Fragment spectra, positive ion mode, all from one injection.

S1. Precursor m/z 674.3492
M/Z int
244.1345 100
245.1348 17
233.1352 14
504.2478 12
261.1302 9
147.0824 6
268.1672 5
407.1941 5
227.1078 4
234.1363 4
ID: Likely formula C32H47N7O9 ([M+H]+, ion C32H48N7O9+). A better scan would help confirm this. RT = 2.7 min.
Ranked candidates for C32H47N7O9 [M+H]+: CC(N)C(=O)NC(C(=O)N1CCCC1C(=O)NC(Cc1ccc(O)cc1)C(=O)N1CCCC1C(=O)NC(CCC(N)=O)C(=O)O)C(C)C 33%; none of these 67%
Peak assignments: m/z 147.0824 C10H11O+; m/z 268.1672 C13H22N3O3+

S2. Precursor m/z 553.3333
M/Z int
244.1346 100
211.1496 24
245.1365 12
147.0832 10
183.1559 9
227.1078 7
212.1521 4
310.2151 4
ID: Tentatively CC(C)CC(N)C(=O)N1CCCC1C(=O)NC(C(=O)N1CCCC1C(=O)NC(CCC(N)=O)C(=O)O)C(C)C or a related isomer (C26H44N6O7, [M+H]+). RT = 2.7 min.
Ranked candidates for C26H44N6O7 [M+H]+: CC(C)CC(N)C(=O)N1CCCC1C(=O)NC(C(=O)N1CCCC1C(=O)NC(CCC(N)=O)C(=O)O)C(C)C 52%; CCC(C)C(N)C(=O)N1CCCC1C(=O)NC(C(=O)N1CCCC1C(=O)NC(CCC(N)=O)C(=O)O)C(C)C (in silico) 7%; none of these 41%
Peak assignments: m/z 211.1496 C16H19+; m/z 244.1346 C15H18NO2+

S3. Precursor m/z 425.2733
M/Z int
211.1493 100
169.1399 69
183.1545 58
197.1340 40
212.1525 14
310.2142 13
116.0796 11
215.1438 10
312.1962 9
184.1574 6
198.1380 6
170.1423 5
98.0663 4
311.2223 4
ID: Tentative composition C21H37N4O5+. A better scan would help confirm this. RT = 3.1 min.
Ranked candidates for C21H36N4O5 [M+H]+: CC(C)CC(N)C(=O)N1CCCC1C(=O)NC(C(=O)N1CCCC1C(=O)O)C(C)C (in silico) 9%; CCC(C)C(N)C(=O)N1CCCC1C(=O)NC(C(=O)N1CCCC1C(=O)O)C(C)C (in silico) 3%; none of these 88%
Peak assignments: m/z 197.1340 C15H17+; m/z 211.1493 C16H19+; m/z 215.1438 C15H19O+; m/z 310.2142 C16H28N3O3+ (C5H9NO2 lost)

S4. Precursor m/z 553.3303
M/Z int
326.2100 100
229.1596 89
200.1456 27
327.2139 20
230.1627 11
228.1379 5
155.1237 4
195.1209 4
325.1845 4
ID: Tentatively CCC(C)C(NC(=O)C(N)CC(N)=O)C(=O)N1CCCC1C(=O)N1CCCC1C(=O)NC(CC(C)C)C(=O)O or a related isomer (C26H44N6O7, [M+H]+). Class: Polypeptides. RT = 3.4 min.
Ranked candidates for C26H44N6O7 [M+H]+: CCC(C)C(NC(=O)C(N)CC(N)=O)C(=O)N1CCCC1C(=O)N1CCCC1C(=O)NC(CC(C)C)C(=O)O 8%; CC(C)CC(NC(=O)C1CCCN1C(=O)C1CCCN1C(=O)C(NC(=O)C(N)CCC(N)=O)C(C)C)C(=O)O (in silico) 7%; CCC(C)C(NC(=O)C1CCCN1C(=O)C1CCCN1C(=O)C(NC(=O)C(N)CC(N)=O)C(C)CC)C(=O)O (in silico) 4%; none of these 81%
Peak assignments: m/z 200.1456 C14H18N+; m/z 229.1596 C16H21O+

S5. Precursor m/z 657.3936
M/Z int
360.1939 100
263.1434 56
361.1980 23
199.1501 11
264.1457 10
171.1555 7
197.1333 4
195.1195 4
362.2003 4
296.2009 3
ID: Tentatively CC(C)C(N)C(=O)NC(C(=O)NC(C(=O)N1CCCC1C(=O)N1CCCC1C(=O)NC(Cc1ccccc1)C(=O)O)C(C)C)C(C)C or a related isomer (C34H52N6O7, [M+H]+). A better scan would help confirm this. RT = 3.8 min.
Ranked candidates for C34H52N6O7 [M+H]+: CC(C)C(N)C(=O)NC(C(=O)NC(C(=O)N1CCCC1C(=O)N1CCCC1C(=O)NC(Cc1ccccc1)C(=O)O)C(C)C)C(C)C 67%; none of these 33%
Peak assignments: m/z 197.1333 C15H17+; m/z 199.1501 C15H19+

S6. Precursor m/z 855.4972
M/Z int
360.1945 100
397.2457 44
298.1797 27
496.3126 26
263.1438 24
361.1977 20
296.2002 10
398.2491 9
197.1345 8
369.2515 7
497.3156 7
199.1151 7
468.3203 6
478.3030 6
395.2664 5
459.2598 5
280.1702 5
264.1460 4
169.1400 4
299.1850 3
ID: Tentatively CC(C)C(NC(=O)C(NC(=O)C1CCCN1C(=O)C(N)C(C)O)C(C)C)C(=O)NC(C(=O)N1CCCC1C(=O)N1CCCC1C(=O)NC(Cc1ccccc1)C(=O)O)C(C)C or a related isomer (C43H66N8O10, [M+H]+). Class: Polypeptides. RT = 4.0 min.
Ranked candidates for C43H66N8O10 [M+H]+: CC(C)C(NC(=O)C(NC(=O)C1CCCN1C(=O)C(N)C(C)O)C(C)C)C(=O)NC(C(=O)N1CCCC1C(=O)N1CCCC1C(=O)NC(Cc1ccccc1)C(=O)O)C(C)C 59%; none of these 41%
Peak assignments: m/z 263.1438 C19H19O+

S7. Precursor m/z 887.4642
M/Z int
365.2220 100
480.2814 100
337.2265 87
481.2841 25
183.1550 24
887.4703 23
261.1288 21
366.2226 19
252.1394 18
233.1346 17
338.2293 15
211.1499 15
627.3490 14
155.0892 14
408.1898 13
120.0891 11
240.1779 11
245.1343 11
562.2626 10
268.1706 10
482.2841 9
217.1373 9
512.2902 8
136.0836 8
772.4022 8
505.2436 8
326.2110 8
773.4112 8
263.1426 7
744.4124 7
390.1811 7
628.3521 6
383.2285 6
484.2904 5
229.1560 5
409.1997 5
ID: Likely formula C46H62N8O10 ([M+H]+, ion C46H63N8O10+). A better scan would help confirm this. RT = 4.1 min.
Ranked candidates for C46H62N8O10 [M+H]+: CCC(C)C(NC(=O)C1CCCN1C(=O)CNC(=O)C1CCCN1C(=O)C(Cc1ccccc1)NC(=O)C1CCCN1C(=O)C(N)Cc1ccc(O)cc1)C(=O)N1CCCC1C(=O)O 26%; none of these 74%
Peak assignments: m/z 211.1499 C16H19+; m/z 217.1373 C13H17N2O+; m/z 252.1394 C17H18NO+; m/z 268.1706 C18H22NO+; m/z 887.4703 precursor

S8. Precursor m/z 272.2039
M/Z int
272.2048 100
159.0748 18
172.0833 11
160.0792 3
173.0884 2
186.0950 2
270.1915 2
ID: Tentative composition C18H26NO+. A better scan would help confirm this. RT = 6.6 min

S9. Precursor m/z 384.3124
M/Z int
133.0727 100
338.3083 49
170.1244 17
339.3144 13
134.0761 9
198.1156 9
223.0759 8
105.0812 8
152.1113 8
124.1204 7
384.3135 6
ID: Tentative composition C22H42NO4+. A better scan would help confirm this. RT = 7.1 min.
Peak assignments: m/z 198.1156 C10H16NO3+ (C12H26O lost); m/z 338.3083 C21H40NO2+ (CH2O2 lost); m/z 384.3135 precursor

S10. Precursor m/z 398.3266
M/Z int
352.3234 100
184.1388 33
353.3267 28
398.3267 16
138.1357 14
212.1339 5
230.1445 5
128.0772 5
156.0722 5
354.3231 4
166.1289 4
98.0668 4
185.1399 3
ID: Tentative composition C23H44NO4+. RT = 7.4 min.
Peak assignments: m/z 352.3234 C22H42NO2+ (CH2O2 lost); m/z 398.3267 precursor

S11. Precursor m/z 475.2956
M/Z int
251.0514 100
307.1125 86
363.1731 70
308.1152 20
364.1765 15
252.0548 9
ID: Likely formula C28H43O4P ([M+H]+, ion C28H44O4P+). Class: Organic phosphoric acids and derivatives. A better scan would help confirm this. RT = 9.0 min.
Ranked candidates for C28H43O4P [M+H]+: bis(2,4-ditert-butylphenyl) hydrogen phosphate, CC(C)(C)c1ccc(OP(=O)(O)Oc2ccc(C(C)(C)C)cc2C(C)(C)C)c(C(C)(C)C)c1 47%; none of these 53%
Peak assignments: m/z 307.1125 C16H20O4P+ (C12H24 lost); m/z 363.1731 C20H28O4P+ (C8H16 lost)

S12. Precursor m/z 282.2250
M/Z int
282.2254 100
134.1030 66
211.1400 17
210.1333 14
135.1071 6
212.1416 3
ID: Tentative composition C20H28N+. A better scan would help confirm this. RT = 9.4 min

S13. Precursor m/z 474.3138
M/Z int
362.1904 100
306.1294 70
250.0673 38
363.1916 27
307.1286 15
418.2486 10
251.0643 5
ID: Tentative composition C28H45NO3P+. Class: Benzene and substituted derivatives. RT = 9.7 min.
Ranked candidates for C28H44NO3P [M+H]+: CC(C)(C)c1ccc(OP(N)(=O)Oc2ccc(C(C)(C)C)cc2C(C)(C)C)c(C(C)(C)C)c1 (in silico) 18%; none of these 82%
Peak assignments: m/z 306.1294 C16H21NO3P+ (C12H24 lost); m/z 362.1904 C20H29NO3P+ (C8H16 lost); m/z 418.2486 C24H37NO3P+ (C4H8 lost)

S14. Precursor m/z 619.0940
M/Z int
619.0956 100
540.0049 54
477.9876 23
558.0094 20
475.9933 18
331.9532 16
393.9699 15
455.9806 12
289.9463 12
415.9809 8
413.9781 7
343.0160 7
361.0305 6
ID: Reads as inorganic or metal-containing ion. RT = 10.1 min

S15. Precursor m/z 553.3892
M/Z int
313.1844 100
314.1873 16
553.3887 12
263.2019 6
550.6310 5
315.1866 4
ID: Likely formula C30H58O5S ([M+Na]+, ion C30H58NaO5S+). RT = 11.5 min.
Ranked candidates for C30H58O5S [M+Na]+: Didodecyl 3,3'-sulphinylbispropionate, CCCCCCCCCCCCOC(=O)CC[S+]([O-])CCC(=O)OCCCCCCCCCCCC 37%; none of these 63%

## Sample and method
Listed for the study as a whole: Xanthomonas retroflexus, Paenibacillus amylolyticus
MS platform: microTOF LC
Study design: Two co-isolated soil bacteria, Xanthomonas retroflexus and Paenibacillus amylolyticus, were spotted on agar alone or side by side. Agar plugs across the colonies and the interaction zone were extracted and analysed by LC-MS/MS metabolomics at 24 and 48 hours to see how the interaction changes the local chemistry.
Time: 48 h
Medium: 50% tryptic soy agar
Extract: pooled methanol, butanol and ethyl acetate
Data set: Two-Species interaction through pH stabilisation
MassIVE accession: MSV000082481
